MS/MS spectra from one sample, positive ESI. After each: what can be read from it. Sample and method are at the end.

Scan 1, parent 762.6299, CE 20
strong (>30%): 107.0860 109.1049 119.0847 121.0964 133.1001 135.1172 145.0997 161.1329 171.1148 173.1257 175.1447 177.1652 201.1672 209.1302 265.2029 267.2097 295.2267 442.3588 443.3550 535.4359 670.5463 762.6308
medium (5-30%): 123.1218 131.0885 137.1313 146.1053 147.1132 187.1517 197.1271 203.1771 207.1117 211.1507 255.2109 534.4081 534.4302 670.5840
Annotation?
Small ions: 161.1329 C12H17+, 135.1172 C10H15+, 107.0860 C8H11+. No formula scored well. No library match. RT 573 s.

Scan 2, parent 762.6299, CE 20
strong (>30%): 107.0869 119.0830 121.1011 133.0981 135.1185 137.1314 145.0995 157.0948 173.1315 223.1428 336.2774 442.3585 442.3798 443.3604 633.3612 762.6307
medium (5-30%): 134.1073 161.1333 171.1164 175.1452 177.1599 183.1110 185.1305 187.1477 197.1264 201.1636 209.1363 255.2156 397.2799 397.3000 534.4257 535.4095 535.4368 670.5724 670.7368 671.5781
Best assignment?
Small ions: 135.1185 C10H15+, 107.0869 C8H11+. No formula scored well. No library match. RT 571 s.

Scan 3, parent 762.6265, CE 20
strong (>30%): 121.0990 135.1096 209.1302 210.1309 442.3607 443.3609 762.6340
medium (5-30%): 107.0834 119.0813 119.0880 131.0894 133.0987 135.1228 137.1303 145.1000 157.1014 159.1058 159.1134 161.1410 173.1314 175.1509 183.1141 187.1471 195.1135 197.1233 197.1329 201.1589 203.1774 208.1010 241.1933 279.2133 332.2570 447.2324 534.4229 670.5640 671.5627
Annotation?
Mass differences fit C3H9NO2 to 671.5627. Small ions: 161.1410 C6H17N4O+. No formula scored well. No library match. RT 569 s.

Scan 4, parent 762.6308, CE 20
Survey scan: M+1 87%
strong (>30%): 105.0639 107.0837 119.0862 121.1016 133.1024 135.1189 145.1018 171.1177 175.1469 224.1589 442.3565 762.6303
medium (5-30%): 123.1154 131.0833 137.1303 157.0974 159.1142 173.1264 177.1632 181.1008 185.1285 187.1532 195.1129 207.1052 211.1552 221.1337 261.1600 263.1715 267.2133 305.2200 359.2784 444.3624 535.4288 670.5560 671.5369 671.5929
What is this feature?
Small ions: 145.1018 C11H13+, 119.0862 C9H11+. No formula scored well. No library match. RT 569 s.

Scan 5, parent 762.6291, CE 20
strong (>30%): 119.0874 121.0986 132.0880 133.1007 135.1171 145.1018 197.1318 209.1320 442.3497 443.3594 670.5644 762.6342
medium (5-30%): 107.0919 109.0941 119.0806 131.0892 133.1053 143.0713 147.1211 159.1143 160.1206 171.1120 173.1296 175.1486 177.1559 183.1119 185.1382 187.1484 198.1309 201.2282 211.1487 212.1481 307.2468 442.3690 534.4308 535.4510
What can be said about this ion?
Small ions: 145.1018 C11H13+. No formula scored well. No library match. RT 574 s.

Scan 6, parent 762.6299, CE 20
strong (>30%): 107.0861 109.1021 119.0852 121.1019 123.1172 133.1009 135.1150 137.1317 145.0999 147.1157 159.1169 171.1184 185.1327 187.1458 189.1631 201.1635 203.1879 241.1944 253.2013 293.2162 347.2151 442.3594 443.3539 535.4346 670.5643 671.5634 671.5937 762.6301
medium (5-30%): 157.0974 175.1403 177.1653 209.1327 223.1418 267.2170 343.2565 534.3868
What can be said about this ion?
Mass differences fit C3H9NO2 to 671.5634. Small ions: 123.1172 C9H15+, 109.1021 C8H13+, 107.0861 C8H11+. No formula scored well. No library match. RT 573 s.

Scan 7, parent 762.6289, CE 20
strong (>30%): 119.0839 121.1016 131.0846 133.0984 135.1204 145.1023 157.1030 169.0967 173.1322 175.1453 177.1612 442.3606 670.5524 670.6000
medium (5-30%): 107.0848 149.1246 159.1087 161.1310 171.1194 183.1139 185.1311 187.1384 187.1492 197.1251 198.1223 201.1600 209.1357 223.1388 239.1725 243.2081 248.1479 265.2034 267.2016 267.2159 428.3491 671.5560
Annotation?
No formula scored well. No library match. RT 573 s.

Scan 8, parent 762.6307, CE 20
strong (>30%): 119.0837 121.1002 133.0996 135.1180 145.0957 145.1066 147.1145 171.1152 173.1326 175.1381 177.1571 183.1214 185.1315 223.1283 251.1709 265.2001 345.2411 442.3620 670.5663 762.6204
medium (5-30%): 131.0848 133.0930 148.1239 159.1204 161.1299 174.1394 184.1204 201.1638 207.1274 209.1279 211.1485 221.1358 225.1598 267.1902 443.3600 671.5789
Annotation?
Small ions: 145.0957 C6H13N2O2+, 135.1180 C10H15+. No formula scored well. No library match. RT 572 s.

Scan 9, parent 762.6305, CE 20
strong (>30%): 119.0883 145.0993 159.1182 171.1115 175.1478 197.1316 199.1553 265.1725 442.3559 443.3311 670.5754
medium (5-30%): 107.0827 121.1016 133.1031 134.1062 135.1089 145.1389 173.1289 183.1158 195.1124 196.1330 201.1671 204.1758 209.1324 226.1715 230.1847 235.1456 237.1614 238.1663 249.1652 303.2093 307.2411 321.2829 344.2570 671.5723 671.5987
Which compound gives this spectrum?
Mass differences fit C3H9NO2 to 671.5723. No formula scored well. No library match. RT 566 s.

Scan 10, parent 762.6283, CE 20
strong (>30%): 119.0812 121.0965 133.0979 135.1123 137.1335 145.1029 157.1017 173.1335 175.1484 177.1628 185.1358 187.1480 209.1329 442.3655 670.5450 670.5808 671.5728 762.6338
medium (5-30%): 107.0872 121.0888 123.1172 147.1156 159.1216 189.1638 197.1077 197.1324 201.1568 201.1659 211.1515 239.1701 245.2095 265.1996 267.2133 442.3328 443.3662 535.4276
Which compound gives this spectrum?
Small ions: 157.1017 C12H13+, 137.1335 C10H17+, 123.1172 C9H15+, 107.0872 C8H11+. No formula scored well. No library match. RT 570 s.

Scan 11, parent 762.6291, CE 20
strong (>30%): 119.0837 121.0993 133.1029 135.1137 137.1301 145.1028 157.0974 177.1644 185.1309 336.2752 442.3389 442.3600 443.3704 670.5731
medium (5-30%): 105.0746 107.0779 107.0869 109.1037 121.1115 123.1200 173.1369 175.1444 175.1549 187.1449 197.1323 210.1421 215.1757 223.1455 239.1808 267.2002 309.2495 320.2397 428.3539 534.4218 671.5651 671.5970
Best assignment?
Mass differences fit C3H9NO2 to 671.5651. Small ions: 107.0869 C8H11+. No formula scored well. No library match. RT 574 s.

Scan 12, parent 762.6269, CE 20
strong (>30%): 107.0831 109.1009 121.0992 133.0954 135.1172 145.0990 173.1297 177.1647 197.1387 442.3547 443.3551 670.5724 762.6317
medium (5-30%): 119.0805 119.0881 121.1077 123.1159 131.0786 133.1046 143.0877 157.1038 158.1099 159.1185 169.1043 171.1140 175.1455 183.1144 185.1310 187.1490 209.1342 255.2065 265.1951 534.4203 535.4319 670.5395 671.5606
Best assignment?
Mass differences fit C3H9NO2 to 671.5606. Small ions: 135.1172 C10H15+, 133.0954 C5H13N2O2+. No formula scored well. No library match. RT 570 s.

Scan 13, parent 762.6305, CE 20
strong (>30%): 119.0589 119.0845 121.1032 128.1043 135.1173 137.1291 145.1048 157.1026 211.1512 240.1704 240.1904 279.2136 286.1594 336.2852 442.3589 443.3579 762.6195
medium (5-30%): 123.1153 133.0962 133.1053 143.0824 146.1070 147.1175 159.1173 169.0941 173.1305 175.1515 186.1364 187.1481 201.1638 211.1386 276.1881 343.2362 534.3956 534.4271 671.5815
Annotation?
Small ions: 159.1173 C12H15+, 147.1175 C11H15+, 135.1173 C10H15+. No formula scored well. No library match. RT 567 s.

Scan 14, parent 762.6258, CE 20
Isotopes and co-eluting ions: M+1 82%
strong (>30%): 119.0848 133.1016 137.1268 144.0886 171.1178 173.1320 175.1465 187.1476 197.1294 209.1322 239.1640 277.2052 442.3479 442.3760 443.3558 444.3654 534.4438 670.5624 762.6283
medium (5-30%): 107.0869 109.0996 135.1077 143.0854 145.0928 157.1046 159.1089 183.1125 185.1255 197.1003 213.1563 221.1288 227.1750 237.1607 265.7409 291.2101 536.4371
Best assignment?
Small ions: 133.1016 C10H13+, 107.0869 C8H11+. No formula scored well. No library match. RT 568 s.

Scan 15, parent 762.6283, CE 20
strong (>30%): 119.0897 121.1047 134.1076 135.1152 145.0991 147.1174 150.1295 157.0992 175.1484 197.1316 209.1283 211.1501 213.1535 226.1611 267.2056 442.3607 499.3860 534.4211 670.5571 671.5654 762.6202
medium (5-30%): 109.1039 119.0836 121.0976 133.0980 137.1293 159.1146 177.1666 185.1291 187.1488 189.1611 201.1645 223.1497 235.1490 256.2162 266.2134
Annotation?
Mass differences fit C3H9NO2 to 671.5654. Small ions: 150.1295 C10H16N+, 147.1174 C11H15+. No formula scored well. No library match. RT 570 s.

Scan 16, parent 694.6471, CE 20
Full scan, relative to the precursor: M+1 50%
strong (>30%): 397.3791 [C29H49+]
medium (5-30%): 123.1127 135.1178 [C10H15+] 147.1191 150.1354 175.1423 287.2747 [C21H35+] 398.3670 398.3852 398.4914
weak (<5%): 124.1285 161.1391 230.1886 [C16H24N+]
Annotation?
Likely SE 29:1/18:2, CCCCCC=CCC=CCCCCCCCC(=O)OC1CCC2(C)C(=CCC3C2CCC2(C)C(C(C)CCC(CC)C(C)C)CCC32)C1 or a close isomer (C47H80O2, [M+NH4]+). Likely class: Steroids and steroid derivatives. (p = 0.75). RT 565 s.
Structure candidates for C47H80O2 [M+NH4]+, most likely first: SE 29:1/18:2, CCCCCC=CCC=CCCCCCCCC(=O)OC1CCC2(C)C(=CCC3C2CCC2(C)C(C(C)CCC(CC)C(C)C)CCC32)C1, p=20%; CCCCCCCCCC=CCCCCCCCC(=O)OC1CCC2(C)C(=CCC3C2CCC2(C)C(C(C)C=CC(C)C(C)C)CCC32)C1, p=13%; CC=C(CCC(C)C1CCC2C3CC=C4CC(OC(=O)CCCCCCCC=CCCCCCCCC)CCC4(C)C3CCC12C)C(C)C, p=11%; CCCCCCC=CC=CCCCCCCCC(=O)OC1CCC2(C)C(=CCC3C2CCC2(C)C(C(C)CCC(CC)C(C)C)CCC32)C1, p=11%; CCCCCC1CC1CC1CC1CCCCCCCC(=O)OC1CCC2(C)C(=CCC3C2CCC2(C)C(C(C)CCCC(C)C)CCC32)C1, p=4%; other, p=41%

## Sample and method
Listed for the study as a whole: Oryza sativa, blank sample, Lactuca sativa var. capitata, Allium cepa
Mass spectrometer: Waters Xevo G2 Q-Tof
This injection: organism: Diospyros kaki; tissue: pericarp
Project: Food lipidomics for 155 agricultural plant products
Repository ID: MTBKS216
